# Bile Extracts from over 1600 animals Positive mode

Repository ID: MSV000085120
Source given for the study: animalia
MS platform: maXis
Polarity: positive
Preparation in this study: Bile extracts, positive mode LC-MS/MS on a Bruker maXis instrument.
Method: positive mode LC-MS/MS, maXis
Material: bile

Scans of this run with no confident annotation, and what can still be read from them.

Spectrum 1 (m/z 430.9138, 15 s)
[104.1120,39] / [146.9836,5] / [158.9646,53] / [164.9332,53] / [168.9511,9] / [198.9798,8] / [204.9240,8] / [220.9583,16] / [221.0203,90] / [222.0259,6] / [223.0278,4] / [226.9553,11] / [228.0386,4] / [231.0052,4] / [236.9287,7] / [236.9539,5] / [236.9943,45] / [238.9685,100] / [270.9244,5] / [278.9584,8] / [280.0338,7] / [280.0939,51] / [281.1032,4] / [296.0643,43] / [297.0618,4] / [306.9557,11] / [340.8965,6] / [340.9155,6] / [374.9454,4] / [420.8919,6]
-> Reads as salt cluster ion (C6O6F9Na4+). A better scan would help confirm this.

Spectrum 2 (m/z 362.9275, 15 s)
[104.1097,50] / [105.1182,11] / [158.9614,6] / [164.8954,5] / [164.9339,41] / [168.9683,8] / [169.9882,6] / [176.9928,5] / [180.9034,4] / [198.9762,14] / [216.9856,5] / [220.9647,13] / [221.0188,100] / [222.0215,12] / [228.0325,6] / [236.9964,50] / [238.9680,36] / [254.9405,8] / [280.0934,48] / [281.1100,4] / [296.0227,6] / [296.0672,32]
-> Reads as inorganic or metal-containing ion. A better scan would help confirm this.

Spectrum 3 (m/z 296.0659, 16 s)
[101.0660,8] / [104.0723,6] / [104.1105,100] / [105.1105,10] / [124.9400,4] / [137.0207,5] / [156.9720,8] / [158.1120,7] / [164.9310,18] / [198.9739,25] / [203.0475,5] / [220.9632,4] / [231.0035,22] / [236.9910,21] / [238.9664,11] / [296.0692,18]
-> Mass differences fit C3H9N to 236.9910. Tentative composition C8H20KNO6P+. A better scan would help confirm this. Some main peaks are unassigned, so the spectrum may be mixed.

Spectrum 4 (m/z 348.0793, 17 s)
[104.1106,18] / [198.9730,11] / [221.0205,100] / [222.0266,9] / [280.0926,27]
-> Ranked ion formulas (unconfirmed): C10H24NO6P2S+, score 0.14. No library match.

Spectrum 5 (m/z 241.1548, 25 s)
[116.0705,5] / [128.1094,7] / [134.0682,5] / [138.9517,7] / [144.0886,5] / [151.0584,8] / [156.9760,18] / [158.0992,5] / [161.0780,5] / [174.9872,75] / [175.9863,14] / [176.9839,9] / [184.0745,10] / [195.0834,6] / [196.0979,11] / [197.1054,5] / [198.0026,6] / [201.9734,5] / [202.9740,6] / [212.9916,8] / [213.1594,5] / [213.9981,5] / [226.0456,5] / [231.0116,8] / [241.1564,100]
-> Mass differences fit C2H7N to 196.0979. The ion is C12H21N2O3+. A better scan would help confirm this. Some main peaks are unassigned, so the spectrum may be mixed.

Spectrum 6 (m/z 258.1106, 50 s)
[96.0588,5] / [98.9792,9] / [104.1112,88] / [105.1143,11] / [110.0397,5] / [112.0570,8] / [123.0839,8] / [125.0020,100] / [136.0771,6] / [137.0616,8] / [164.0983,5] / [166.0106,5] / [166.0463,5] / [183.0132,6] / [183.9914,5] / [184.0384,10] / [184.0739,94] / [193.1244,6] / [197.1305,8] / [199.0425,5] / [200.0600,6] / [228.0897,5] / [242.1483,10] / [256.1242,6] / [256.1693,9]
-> The ion is C8H21NO6P+. A better scan would help confirm this.

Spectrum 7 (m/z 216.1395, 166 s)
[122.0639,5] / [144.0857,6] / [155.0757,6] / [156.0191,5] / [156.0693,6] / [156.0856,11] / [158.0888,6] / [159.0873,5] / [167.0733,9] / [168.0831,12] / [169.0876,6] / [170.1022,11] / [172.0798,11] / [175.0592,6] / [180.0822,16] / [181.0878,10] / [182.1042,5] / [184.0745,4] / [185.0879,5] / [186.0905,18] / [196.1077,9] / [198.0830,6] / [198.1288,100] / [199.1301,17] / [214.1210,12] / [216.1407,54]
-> Mass differences fit H2O to 198.1288. Ranked ion formulas (unconfirmed): C14H18NO+, score 0.81. Top candidate: [M+H]+ of C14H17NO. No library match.

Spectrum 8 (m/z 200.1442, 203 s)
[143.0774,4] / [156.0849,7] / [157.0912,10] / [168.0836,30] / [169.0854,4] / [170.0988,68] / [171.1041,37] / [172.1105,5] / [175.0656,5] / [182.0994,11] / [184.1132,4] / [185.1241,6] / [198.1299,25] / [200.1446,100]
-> The ion is C14H18N+. A better scan would help confirm this. Some main peaks are unassigned, so the spectrum may be mixed.

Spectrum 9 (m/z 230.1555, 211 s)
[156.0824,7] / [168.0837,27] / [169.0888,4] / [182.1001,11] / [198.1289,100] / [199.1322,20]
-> Mass differences fit CH4O to 198.1289. Ranked ion formulas (unconfirmed): C12H24NOS+, score 0.53; C15H20NO+, score 0.47. Top candidate: [M+H]+ of C12H23NOS. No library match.

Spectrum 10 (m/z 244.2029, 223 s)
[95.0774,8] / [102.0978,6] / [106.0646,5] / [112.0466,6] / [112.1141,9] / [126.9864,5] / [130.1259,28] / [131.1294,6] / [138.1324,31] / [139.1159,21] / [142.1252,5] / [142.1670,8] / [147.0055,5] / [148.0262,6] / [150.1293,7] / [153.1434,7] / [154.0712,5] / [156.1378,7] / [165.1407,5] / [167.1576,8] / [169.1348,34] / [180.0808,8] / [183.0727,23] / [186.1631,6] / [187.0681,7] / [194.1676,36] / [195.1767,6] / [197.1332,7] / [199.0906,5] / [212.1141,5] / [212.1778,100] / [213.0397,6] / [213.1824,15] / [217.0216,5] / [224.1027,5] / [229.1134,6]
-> Mass differences fit CH4O to 212.1778. Low-mass fragments fit 169.1348 C9H17N2O+. Formula: undetermined. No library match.

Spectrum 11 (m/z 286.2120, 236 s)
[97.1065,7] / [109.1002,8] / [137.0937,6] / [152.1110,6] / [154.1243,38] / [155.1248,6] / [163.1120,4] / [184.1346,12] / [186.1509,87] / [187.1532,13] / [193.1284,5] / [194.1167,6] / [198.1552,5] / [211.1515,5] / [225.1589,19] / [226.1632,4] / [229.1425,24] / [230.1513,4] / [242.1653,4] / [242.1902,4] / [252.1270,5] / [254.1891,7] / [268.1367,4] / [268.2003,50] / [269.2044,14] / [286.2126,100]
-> Mass differences fit H2O to 268.2003. Tentative composition C14H28N3O3+. Another ion of the same compound would help confirm this.

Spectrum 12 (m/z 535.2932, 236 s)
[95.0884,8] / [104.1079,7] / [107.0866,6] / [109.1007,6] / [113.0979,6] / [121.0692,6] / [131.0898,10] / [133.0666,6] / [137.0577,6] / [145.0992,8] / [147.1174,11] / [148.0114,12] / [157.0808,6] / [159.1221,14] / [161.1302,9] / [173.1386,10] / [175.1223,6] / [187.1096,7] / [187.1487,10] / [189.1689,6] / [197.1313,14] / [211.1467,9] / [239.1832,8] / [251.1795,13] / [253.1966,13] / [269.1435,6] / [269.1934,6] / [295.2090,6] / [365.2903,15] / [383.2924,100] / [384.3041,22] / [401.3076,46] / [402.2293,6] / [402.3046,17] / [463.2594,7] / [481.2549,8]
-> Likely formula C26H46O9S ([M+H]+, ion C26H47O9S+). Class: Steroids and steroid derivatives.
Structure candidates for C26H46O9S [M+H]+, most likely first: 38% CC(CCC(O)C(CO)OS(=O)(=O)O)C1CCC2C3C(O)CC4CC(O)CCC4(C)C3CC(O)C12C; 62% none of these

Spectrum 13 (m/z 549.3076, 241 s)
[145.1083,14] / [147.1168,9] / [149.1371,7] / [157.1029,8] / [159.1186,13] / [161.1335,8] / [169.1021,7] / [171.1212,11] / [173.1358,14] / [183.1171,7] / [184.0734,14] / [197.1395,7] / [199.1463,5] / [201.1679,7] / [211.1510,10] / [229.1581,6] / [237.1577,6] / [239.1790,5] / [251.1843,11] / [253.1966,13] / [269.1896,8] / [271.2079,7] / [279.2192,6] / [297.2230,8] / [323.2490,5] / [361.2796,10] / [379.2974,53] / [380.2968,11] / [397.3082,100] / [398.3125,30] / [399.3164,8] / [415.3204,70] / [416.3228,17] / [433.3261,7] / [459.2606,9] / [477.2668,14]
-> Likely formula C27H48O9S ([M+H]+, ion C27H49O9S+). Some main peaks are unassigned, so the spectrum may be mixed.

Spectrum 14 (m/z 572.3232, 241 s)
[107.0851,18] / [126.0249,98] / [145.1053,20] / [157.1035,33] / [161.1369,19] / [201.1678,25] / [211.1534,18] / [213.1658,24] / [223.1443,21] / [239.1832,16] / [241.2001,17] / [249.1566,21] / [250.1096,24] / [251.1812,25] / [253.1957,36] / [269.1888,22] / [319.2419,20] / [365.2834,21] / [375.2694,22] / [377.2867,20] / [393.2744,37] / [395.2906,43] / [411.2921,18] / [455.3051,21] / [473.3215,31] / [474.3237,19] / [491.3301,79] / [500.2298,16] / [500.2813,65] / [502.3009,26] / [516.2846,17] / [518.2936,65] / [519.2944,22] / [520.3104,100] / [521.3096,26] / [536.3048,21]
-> Mass differences fit 2 H2O to 536.3048, 3 H2O to 518.2936. The ion is C29H50NO8S+.

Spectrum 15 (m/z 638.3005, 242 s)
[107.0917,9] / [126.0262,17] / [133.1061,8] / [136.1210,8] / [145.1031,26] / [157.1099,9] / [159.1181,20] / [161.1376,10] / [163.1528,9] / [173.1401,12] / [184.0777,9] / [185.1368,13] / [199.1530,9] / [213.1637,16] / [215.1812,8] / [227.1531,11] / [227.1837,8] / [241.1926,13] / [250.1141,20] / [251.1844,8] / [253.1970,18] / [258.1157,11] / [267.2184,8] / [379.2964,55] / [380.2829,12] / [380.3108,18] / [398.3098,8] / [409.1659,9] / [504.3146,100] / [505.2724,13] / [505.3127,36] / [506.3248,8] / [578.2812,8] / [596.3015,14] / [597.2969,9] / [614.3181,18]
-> Tentative composition C29H52NO10S2+.
